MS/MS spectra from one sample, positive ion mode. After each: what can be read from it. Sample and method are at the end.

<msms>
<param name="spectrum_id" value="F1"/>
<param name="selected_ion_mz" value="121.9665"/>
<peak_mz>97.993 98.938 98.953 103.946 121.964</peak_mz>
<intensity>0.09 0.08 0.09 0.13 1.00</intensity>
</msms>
Reads as inorganic or metal-containing ion. This scan alone may not settle the call. Retention 7.8 min.

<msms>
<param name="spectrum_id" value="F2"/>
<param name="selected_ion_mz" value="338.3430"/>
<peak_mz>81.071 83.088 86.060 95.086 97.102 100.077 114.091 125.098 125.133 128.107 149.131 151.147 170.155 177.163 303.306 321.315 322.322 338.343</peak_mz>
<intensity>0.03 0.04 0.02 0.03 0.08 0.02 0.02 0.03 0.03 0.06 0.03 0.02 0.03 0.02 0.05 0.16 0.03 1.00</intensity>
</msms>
A weak lead: FA 22:1 amide, C22H43NO, [M+H]+. Retention 11.4 min.
Peaks:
  m/z 81.071 C6H9+
  m/z 86.060 C4H8NO+
  m/z 95.086 C7H11+
  m/z 97.102 C7H13+
  m/z 114.091 C6H12NO+
  m/z 125.133 C9H17+
  m/z 128.107 C7H14NO+
  m/z 149.131 C11H17+
  m/z 151.147 C11H19+
  m/z 170.155 C10H20NO+
  m/z 177.163 C13H21+
  m/z 303.306 C22H39+ (H2O + NH3 lost)
  m/z 321.315 C22H41O+ (NH3 lost)
  m/z 338.343 C22H44NO+ (precursor)

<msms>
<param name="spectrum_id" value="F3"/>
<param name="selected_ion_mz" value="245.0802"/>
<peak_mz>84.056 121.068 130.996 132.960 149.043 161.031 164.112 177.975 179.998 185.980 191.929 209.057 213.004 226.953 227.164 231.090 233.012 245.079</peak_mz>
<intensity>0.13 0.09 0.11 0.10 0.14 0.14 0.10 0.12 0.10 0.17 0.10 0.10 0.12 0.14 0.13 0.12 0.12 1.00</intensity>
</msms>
Ion formula probably C12H14NaO4+. This scan alone may not settle the call. Much of the strong signal is not assigned to this ion. Retention 5.1 min.

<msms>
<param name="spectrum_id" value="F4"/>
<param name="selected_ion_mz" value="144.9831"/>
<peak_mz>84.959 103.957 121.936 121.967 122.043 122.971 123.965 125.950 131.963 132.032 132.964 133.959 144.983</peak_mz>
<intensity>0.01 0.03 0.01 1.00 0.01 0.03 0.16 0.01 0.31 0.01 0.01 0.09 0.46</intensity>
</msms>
Reads as inorganic or metal-containing ion. Retention 8.4 min.

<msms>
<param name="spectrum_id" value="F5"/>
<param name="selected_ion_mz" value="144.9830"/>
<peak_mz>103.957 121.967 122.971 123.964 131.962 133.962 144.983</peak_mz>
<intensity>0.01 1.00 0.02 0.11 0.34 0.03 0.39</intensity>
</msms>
Ion formula probably C5H2N2NaS+. This scan alone may not settle the call. Much of the strong signal is not assigned to this ion. Retention 10.6 min.

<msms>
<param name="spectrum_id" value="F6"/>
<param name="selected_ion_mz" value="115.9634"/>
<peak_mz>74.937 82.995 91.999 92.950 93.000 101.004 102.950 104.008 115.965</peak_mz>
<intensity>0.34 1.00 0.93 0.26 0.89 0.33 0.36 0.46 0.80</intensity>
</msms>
Reads as inorganic or metal-containing ion. This scan alone may not settle the call. Retention 10.8 min.

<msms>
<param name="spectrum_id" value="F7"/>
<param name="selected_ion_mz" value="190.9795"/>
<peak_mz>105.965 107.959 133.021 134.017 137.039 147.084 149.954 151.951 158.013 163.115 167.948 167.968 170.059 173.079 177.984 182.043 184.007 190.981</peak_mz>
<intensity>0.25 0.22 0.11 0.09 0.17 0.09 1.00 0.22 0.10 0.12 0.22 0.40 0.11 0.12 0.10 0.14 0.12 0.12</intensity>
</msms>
Reads as inorganic or metal-containing ion. This scan alone may not settle the call. Retention 5.9 min.

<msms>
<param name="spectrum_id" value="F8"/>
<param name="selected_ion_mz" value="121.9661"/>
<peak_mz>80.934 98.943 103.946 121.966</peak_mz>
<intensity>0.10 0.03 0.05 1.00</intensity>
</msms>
Reads as inorganic or metal-containing ion. Retention 8.9 min.

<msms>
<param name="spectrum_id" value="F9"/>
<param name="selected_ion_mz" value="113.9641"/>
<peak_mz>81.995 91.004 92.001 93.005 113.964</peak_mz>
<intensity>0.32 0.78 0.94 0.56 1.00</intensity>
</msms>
Reads as inorganic or metal-containing ion. This scan alone may not settle the call. Retention 8.4 min.

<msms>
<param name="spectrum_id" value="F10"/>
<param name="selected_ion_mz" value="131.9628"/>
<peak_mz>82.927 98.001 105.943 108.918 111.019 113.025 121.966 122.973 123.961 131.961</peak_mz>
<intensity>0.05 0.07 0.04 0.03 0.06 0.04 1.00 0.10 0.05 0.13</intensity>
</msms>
Reads as inorganic or metal-containing ion. Retention 9.1 min.

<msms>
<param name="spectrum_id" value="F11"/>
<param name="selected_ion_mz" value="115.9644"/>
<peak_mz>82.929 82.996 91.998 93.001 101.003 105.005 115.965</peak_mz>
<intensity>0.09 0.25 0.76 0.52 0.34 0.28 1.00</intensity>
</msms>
Reads as inorganic or metal-containing ion. This scan alone may not settle the call. Retention 11.2 min.

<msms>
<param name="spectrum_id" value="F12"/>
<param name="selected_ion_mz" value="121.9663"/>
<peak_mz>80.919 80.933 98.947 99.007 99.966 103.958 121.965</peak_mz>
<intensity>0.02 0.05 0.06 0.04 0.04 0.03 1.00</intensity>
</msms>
Reads as inorganic or metal-containing ion. This scan alone may not settle the call. Retention 9.4 min.

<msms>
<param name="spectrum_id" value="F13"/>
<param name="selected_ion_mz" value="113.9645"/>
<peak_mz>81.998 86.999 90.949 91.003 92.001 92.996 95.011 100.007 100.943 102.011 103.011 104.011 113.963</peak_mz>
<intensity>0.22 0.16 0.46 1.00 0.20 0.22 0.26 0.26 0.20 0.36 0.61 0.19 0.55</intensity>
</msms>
Reads as inorganic or metal-containing ion. This scan alone may not settle the call. Retention 7.9 min.

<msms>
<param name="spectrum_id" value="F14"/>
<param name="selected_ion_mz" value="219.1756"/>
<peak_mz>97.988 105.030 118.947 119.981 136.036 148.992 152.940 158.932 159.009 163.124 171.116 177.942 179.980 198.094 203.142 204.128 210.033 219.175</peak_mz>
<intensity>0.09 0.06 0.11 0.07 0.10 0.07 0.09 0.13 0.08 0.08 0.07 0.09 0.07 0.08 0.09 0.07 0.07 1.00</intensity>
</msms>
Ion formula probably C15H23O+. This scan alone may not settle the call. Retention 7.6 min.

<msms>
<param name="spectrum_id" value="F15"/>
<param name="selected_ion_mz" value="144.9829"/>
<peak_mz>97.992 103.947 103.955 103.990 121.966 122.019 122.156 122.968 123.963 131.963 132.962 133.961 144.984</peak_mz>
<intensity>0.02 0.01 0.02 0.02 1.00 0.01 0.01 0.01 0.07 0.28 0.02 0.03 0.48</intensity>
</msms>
Reads as inorganic or metal-containing ion. Retention 7.4 min.

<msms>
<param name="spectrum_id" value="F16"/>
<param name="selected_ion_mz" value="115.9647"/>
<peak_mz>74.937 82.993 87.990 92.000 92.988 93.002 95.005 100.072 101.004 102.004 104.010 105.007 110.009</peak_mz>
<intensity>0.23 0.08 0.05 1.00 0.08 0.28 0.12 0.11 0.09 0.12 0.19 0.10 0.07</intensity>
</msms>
Reads as inorganic or metal-containing ion. This scan alone may not settle the call. Retention 10.6 min.

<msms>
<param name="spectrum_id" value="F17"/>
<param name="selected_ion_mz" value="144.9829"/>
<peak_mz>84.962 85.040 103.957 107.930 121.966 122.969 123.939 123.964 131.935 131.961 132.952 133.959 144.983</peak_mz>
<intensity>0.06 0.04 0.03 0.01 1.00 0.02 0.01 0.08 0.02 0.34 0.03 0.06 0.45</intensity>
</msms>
Reads as inorganic or metal-containing ion. Retention 7.9 min.

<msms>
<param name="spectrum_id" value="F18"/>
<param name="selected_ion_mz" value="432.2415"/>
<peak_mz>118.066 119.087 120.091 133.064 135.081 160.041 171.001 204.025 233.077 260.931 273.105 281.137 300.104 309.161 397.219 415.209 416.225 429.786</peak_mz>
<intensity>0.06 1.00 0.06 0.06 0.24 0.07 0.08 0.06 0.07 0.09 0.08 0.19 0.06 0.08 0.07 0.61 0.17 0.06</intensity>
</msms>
Ion formula C24H34NO6+; adduct and structure open. This scan alone may not settle the call. Retention 6.1 min.

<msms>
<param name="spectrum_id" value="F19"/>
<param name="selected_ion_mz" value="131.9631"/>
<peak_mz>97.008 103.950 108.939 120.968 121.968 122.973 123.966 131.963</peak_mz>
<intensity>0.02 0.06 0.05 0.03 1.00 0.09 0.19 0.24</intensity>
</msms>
Reads as inorganic or metal-containing ion. This scan alone may not settle the call. Retention 11.3 min.

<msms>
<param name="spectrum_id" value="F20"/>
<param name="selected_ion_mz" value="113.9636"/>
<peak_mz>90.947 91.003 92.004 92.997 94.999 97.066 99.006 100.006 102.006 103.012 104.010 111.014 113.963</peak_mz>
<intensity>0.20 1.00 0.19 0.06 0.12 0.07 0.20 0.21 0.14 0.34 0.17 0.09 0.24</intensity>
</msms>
Reads as inorganic or metal-containing ion. This scan alone may not settle the call. Retention 9.0 min.

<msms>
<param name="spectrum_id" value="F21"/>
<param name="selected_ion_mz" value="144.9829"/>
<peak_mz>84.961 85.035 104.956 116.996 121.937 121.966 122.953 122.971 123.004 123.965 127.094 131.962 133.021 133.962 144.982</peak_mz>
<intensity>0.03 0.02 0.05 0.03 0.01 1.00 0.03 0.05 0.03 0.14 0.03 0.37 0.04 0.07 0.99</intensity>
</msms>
Reads as inorganic or metal-containing ion. Retention 6.6 min.

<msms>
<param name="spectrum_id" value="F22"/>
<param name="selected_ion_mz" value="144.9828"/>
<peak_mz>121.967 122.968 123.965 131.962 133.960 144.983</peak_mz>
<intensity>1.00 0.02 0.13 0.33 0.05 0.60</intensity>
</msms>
Ion formula probably C5H2N2NaS+. This scan alone may not settle the call. Much of the strong signal is not assigned to this ion. Retention 10.2 min.

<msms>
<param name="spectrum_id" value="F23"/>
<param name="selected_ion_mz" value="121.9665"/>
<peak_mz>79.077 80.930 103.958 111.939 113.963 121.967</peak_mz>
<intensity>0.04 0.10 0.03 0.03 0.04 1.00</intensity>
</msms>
Reads as inorganic or metal-containing ion. This scan alone may not settle the call. Retention 8.4 min.

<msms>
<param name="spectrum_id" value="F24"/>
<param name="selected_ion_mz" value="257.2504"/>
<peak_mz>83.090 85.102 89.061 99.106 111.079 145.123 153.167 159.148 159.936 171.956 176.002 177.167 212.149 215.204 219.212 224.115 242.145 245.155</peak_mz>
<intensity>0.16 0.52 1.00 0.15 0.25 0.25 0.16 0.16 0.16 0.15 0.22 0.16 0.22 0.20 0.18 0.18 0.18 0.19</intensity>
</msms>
Mass differences fit C3H6 to 215.204. No confident formula. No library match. Retention 10.2 min.

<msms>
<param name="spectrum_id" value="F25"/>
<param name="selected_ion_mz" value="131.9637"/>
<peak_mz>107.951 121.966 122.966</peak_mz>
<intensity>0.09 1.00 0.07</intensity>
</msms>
Reads as inorganic or metal-containing ion. This scan alone may not settle the call. Retention 8.0 min.

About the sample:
Mass spectrometer: maXis 4G
Study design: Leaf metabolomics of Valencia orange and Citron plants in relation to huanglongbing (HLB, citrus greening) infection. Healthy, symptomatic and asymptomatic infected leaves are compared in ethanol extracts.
Sample metadata: run type: blank
Study: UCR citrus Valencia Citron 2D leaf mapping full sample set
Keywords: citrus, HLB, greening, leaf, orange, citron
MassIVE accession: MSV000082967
